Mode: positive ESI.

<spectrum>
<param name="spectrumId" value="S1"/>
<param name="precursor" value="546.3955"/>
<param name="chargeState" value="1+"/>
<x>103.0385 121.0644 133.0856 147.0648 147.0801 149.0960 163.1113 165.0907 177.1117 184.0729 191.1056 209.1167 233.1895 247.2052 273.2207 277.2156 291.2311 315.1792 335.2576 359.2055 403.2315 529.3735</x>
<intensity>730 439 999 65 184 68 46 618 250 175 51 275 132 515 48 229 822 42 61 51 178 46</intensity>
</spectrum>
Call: C29H56NO8+; most likely C29H52O8 as [M+NH4]+. No structure assigned. A better scan would help confirm this. tR 14.6 min.
Peaks:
- 529.3735 C29H53O8+ (loss of NH3)
- 403.2315 C20H35O8+
- 359.2055 C18H31O7+
- 315.1792 C16H27O6+
- 291.2311 C19H31O2+
- 277.2156 C18H29O2+
- 273.2207 C19H29O+
- 247.2052 C17H27O+
- 233.1895 C16H25O+
- 209.1167 C12H17O3+
- 191.1056 C12H15O2+
- 184.0729 C9H12O4+•
- 165.0907 C10H13O2+
- 163.1113 C11H15O+
- 149.0960 C10H13O+
- 147.0801 C10H11O+
- 147.0648 C6H11O4+
- 121.0644 C8H9O+
- 103.0385 C4H7O3+
Candidates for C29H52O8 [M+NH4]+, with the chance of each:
- CCCCCCCCCc1ccc(OCCOCCOCCOCCOCCOCCOCCO)cc1, p=0.15
- CCCCCCC(C)(C)c1ccc(OCCOCCOCCOCCOCCOCCOCCO)cc1, p=0.12
- none of these, p=0.73

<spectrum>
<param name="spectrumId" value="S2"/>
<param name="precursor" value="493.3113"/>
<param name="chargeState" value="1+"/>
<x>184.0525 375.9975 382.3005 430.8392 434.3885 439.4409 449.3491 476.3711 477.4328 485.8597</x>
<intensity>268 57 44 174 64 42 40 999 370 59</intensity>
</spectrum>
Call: The ion is C26H46NaO7+. Another ion of the same compound would help confirm this. tR 14.2 min.

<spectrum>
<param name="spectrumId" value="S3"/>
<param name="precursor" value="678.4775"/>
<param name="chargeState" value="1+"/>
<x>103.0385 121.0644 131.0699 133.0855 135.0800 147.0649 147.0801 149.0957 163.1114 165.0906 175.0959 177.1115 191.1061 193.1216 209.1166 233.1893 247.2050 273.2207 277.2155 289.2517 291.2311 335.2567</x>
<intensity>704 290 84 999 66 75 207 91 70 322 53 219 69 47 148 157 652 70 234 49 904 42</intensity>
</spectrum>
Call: C35H68NO11+; most likely C35H64O11 as [M+NH4]+. No structure assigned. tR 14.4 min.
Peaks:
- 335.2567 C21H35O3+
- 291.2311 C19H31O2+
- 289.2517 C20H33O+
- 277.2155 C18H29O2+
- 273.2207 C19H29O+
- 247.2050 C17H27O+
- 233.1893 C16H25O+
- 209.1166 C12H17O3+
- 193.1216 C12H17O2+
- 191.1061 C12H15O2+
- 177.1115 C8H17O4+
- 175.0959 C8H15O4+
- 165.0906 C10H13O2+
- 163.1114 C11H15O+
- 149.0957 C10H13O+
- 147.0801 C10H11O+
- 147.0649 C6H11O4+
- 135.0800 C9H11O+
- 133.0855 C6H13O3+
- 131.0699 C6H11O3+
- 121.0644 C8H9O+
- 103.0385 C4H7O3+
Candidates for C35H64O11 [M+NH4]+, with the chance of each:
- CCCCCCCCCc1ccc(OCCOCCOCCOCCOCCOCCOCCOCCOCCOCCO)cc1, p=0.44
- none of these, p=0.56

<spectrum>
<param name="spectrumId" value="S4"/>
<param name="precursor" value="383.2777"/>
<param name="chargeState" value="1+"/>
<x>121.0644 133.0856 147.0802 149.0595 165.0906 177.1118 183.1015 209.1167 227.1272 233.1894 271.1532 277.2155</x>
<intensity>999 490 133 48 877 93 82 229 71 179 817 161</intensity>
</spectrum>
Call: [M+H]+ of C22H38O5, probably Triton X-45(n=4), CC(C)(C)CC(C)(C)c1ccc(OCCOCCOCCOCCO)cc1. Class: Benzene and substituted derivatives. tR 14.6 min.
Peaks:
- 277.2155 C18H29O2+
- 271.1532 C14H23O5+
- 233.1894 C16H25O+
- 227.1272 C12H19O4+
- 209.1167 C12H17O3+
- 183.1015 C10H15O3+
- 165.0906 C10H13O2+
- 149.0595 C9H9O2+
- 147.0802 C10H11O+
- 121.0644 C8H9O+
Candidates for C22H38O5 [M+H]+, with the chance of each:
- Triton X-45(n=4), CC(C)(C)CC(C)(C)c1ccc(OCCOCCOCCOCCO)cc1, p=0.75
- none of these, p=0.25

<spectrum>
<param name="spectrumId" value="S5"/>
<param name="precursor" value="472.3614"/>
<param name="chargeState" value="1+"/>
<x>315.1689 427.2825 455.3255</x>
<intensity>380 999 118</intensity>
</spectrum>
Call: The ion is C26H50NO6+. A better scan would help confirm this. Some main peaks are unassigned, so the spectrum may be mixed. tR 14.5 min.

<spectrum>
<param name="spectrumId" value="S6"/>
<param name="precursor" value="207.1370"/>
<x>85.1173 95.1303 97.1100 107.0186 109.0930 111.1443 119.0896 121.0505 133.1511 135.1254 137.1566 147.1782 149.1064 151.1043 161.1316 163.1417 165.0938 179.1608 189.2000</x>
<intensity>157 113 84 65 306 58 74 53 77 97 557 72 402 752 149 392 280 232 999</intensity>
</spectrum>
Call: Tentative composition C13H19O2+. A better scan would help confirm this. Some main peaks are unassigned, so the spectrum may be mixed. tR 14.6 min.

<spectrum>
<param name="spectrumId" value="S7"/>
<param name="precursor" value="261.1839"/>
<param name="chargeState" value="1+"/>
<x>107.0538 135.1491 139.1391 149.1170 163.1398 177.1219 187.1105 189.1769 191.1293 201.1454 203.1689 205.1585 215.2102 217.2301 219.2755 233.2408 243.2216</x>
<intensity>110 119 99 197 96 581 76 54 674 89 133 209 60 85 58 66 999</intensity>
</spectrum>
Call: Tentative composition C17H25O2+. A better scan would help confirm this. Some main peaks are unassigned, so the spectrum may be mixed. tR 14.4 min.

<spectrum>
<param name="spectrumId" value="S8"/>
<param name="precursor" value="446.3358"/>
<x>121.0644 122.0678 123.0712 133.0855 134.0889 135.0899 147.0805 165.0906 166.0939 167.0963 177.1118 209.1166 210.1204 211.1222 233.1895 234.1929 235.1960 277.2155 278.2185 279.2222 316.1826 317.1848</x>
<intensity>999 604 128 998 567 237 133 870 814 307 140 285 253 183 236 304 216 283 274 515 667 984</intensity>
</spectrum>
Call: Formula candidates: C26H44N3O3+ 0.53. If right, neutral C26H43N3O3, [M+H]+. Assuming C26H44N3O3+: assigned ions: 317.1848 C18H25N2O3+, 277.2155 C18H29O2+, 233.1895 C16H25O+, 211.1222 C14H15N2+, 209.1166 C12H17O3+, 165.0906 C10H13O2+, 147.0805 C10H11O+, 121.0644 C8H9O+. tR 14.3 min.

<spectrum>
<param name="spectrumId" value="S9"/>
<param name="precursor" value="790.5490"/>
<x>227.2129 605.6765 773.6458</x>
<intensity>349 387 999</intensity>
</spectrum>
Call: The ion is C38H80NO15+. A better scan would help confirm this. Some main peaks are unassigned, so the spectrum may be mixed. tR 14.1 min.

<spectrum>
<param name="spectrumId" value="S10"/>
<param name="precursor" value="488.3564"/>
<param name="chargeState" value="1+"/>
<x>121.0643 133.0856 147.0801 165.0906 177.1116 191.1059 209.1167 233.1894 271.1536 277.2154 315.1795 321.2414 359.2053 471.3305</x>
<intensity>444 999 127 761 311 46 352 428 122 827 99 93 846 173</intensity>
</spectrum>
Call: [M+NH4]+ of C26H46O7, probably CC(C)(C)CC(C)(C)c1ccc(OCCOCCOCCOCCOCCOCCO)cc1. Class: Benzene and substituted derivatives. tR 14.3 min.
Peaks:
- 471.3305 C26H47O7+ (loss of NH3)
- 359.2053 C18H31O7+
- 315.1795 C16H27O6+
- 271.1536 C14H23O5+
- 233.1894 C16H25O+
- 209.1167 C12H17O3+
- 191.1059 C12H15O2+
- 165.0906 C10H13O2+
- 147.0801 C10H11O+
- 121.0643 C8H9O+
Candidates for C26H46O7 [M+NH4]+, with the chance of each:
- CC(C)(C)CC(C)(C)c1ccc(OCCOCCOCCOCCOCCOCCO)cc1, p=0.73
- none of these, p=0.27

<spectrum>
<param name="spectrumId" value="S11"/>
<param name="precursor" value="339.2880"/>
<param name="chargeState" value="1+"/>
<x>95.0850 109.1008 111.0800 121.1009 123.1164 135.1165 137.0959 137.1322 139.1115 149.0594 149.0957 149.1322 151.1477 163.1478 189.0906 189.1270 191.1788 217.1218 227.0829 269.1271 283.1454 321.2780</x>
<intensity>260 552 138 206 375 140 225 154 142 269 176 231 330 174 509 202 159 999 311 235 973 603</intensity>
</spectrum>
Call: The ion is C21H39O3+. tR 14.5 min.
Peaks:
- 321.2780 C21H37O2+ (loss of H2O)
- 191.1788 C14H23+
- 163.1478 C12H19+
- 151.1477 C11H19+
- 149.1322 C11H17+
- 149.0957 C10H13O+
- 139.1115 C9H15O+
- 137.1322 C10H17+
- 137.0959 C9H13O+
- 135.1165 C10H15+
- 123.1164 C9H15+
- 121.1009 C9H13+
- 111.0800 C7H11O+
- 109.1008 C8H13+
- 95.0850 C7H11+

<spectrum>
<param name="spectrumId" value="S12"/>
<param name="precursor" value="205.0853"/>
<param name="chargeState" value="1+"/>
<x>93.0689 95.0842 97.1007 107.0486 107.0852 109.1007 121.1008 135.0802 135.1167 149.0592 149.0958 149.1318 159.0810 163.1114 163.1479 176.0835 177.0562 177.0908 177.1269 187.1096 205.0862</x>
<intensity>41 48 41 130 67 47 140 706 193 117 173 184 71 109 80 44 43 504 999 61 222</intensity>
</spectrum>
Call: Tentative composition C12H13O3+. tR 14.2 min.
Peaks:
- 205.0862 C12H13O3+ precursor
- 177.0908 C11H13O2+ (loss of CO)
- 159.0810 C11H11O+ (loss of CH2O2)
- 149.0958 C10H13O+ (loss of C2O2)
- 149.0592 C9H9O2+ (loss of C3H4O)
- 135.0802 C9H11O+ (loss of C3H2O2)
- 121.1008 C9H13+ (loss of C3O3)
- 107.0852 C8H11+ (loss of C4H2O3)
- 107.0486 C7H7O+ (loss of C5H6O2)
- 93.0689 C7H9+

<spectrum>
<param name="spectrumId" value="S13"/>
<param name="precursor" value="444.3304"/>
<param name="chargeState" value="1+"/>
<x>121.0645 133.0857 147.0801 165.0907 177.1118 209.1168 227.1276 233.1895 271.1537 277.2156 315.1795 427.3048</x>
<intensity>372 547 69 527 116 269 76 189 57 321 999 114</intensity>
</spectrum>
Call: [M+NH4]+ of C24H42O6, probably CC(C)(C)CC(C)(C)c1ccc(OCCOCCOCCOCCOCCO)cc1. tR 14.4 min.
Peaks:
- 427.3048 C24H43O6+ (loss of NH3)
- 315.1795 C16H27O6+
- 271.1537 C14H23O5+
- 233.1895 C16H25O+
- 227.1276 C12H19O4+
- 209.1168 C12H17O3+
- 165.0907 C10H13O2+
- 147.0801 C10H11O+
- 121.0645 C8H9O+
Candidates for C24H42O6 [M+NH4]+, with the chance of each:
- CC(C)(C)CC(C)(C)c1ccc(OCCOCCOCCOCCOCCO)cc1, p=0.71
- CCCCCC(C)(C)c1ccc(OCCOCCOCCOCCOCCO)cc1, p=0.04
- none of these, p=0.25

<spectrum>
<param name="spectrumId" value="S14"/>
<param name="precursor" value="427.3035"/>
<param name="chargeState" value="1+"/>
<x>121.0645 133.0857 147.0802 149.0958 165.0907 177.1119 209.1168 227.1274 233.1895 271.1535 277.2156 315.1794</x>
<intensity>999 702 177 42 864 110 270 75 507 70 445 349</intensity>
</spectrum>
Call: [M+H]+ of C24H42O6; best candidate, uncertain: CC(C)(C)CC(C)(C)c1ccc(OCCOCCOCCOCCOCCO)cc1. Class: Benzene and substituted derivatives. tR 14.0 min.
Peaks:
- 315.1794 C16H27O6+
- 277.2156 C18H29O2+
- 271.1535 C14H23O5+
- 233.1895 C16H25O+
- 227.1274 C12H19O4+
- 209.1168 C12H17O3+
- 165.0907 C10H13O2+
- 149.0958 C10H13O+
- 147.0802 C10H11O+
- 121.0645 C8H9O+
Candidates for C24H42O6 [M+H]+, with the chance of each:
- CC(C)(C)CC(C)(C)c1ccc(OCCOCCOCCOCCOCCO)cc1, p=0.69
- CCCCCC(C)(C)c1ccc(OCCOCCOCCOCCOCCO)cc1, p=0.04
- none of these, p=0.27

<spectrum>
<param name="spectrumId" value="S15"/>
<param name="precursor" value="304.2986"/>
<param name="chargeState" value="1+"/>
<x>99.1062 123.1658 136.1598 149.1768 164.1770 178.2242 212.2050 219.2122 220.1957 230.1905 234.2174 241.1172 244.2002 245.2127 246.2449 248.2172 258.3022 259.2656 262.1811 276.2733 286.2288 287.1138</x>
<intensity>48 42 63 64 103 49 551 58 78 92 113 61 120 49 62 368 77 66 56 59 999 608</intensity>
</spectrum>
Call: The ion is C21H38N+. A better scan would help confirm this. tR 14.5 min.

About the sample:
Source: Homo sapiens
Acquired on: LTQ Orbitrap Velos
This injection: time: 0 h; material: primary human microvascular endothelial cells; method: lipidomics, positive mode, HSS T3 column, LTQ Orbitrap Velos; extract: MPLEx chloroform phase (lipids); treatment: mock infection
Dataset: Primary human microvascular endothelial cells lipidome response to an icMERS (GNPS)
